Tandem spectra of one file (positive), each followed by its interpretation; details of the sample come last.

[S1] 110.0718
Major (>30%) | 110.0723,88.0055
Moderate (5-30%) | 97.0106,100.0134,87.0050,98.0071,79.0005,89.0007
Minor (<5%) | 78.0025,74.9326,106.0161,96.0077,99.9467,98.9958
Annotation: Ion formula C5H8N3+; adduct and structure open. This scan alone may not settle the call. Eluted at 10.0 min.

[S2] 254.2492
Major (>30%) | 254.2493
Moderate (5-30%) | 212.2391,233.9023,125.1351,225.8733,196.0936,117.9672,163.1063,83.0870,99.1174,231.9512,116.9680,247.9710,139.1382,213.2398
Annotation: Neutral losses: C2H2O to 212.2391. Small ions: 99.1174 C7H15+. No confident formula. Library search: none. Eluted at 10.0 min.

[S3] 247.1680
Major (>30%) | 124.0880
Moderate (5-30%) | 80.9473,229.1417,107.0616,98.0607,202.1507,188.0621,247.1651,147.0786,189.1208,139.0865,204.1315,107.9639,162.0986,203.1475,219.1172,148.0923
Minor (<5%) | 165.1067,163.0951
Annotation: Ion formula probably C12H19N6+. This scan alone may not settle the call. Eluted at 10.0 min.

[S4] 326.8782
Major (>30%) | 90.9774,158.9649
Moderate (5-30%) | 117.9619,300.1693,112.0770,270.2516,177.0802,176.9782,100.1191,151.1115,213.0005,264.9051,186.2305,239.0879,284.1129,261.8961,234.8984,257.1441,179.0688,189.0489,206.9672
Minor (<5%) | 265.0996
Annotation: Reads as salt cluster ion (C2H4O4Cl2F3Na3K+). This scan alone may not settle the call. Eluted at 9.9 min.

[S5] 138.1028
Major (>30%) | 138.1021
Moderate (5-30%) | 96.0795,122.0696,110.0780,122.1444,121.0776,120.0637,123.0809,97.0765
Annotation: Ion formula C7H12N3+; adduct and structure open. Eluted at 10.0 min.

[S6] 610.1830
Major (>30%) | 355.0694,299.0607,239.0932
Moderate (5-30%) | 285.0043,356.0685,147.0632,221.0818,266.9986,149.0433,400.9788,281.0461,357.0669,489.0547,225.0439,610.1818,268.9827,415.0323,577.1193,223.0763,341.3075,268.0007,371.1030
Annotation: Reads as siloxane background ion. This scan alone may not settle the call. Eluted at 9.4 min.

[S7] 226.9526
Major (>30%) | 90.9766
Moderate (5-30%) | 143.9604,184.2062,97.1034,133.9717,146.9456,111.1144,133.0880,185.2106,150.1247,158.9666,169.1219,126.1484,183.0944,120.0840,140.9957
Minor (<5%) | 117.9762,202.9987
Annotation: Reads as salt cluster ion (C3HO4F3Na3+). This scan alone may not settle the call. Eluted at 9.9 min.

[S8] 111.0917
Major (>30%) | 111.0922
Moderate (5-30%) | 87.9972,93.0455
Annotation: Ion formula probably C6H11N2+. This scan alone may not settle the call. Eluted at 10.0 min.

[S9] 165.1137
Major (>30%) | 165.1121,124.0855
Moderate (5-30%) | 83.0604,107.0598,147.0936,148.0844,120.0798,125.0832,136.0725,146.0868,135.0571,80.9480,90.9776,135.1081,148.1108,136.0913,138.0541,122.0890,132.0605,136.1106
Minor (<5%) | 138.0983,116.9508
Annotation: Ion formula probably C8H13N4+. Eluted at 9.9 min.

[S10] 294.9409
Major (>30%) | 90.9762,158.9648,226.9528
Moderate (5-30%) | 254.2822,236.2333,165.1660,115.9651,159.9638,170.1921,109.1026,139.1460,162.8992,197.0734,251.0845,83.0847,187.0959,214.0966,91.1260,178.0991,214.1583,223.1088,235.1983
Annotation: Reads as inorganic or metal-containing ion. Eluted at 10.0 min.

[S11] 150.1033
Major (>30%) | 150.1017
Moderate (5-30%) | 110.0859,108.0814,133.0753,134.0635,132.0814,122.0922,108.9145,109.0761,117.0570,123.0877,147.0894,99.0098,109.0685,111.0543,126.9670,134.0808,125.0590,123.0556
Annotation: Ion formula probably C8H12N3+. This scan alone may not settle the call. Eluted at 10.0 min.

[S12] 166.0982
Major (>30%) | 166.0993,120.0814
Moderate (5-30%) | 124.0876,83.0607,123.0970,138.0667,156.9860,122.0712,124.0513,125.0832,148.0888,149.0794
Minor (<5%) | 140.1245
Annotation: Neutral losses: C2H4 to 138.0667, C2H2O to 124.0876, C3H6 to 124.0513. Ranked ion formulas (unconfirmed): C8H12N3O+ (score 0.70, explains 66%). If right, neutral C8H11N3O, [M+H]+. Assuming C8H12N3O+: fragments: 138.0667 C6H8N3O+, 124.0513 C5H6N3O+, 122.0712 C6H8N3+, 83.0607 C4H7N2+. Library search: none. Eluted at 9.6 min.

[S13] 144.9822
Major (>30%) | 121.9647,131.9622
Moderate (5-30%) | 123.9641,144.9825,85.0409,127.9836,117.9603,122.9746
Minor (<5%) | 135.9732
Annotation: Reads as inorganic or metal-containing ion. Eluted at 9.8 min.

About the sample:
Acquired on: maXis
Study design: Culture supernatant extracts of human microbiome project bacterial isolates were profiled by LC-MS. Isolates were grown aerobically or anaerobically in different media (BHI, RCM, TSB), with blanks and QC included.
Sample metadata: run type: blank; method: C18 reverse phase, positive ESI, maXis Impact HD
Data set: HMP cultures full set
Repository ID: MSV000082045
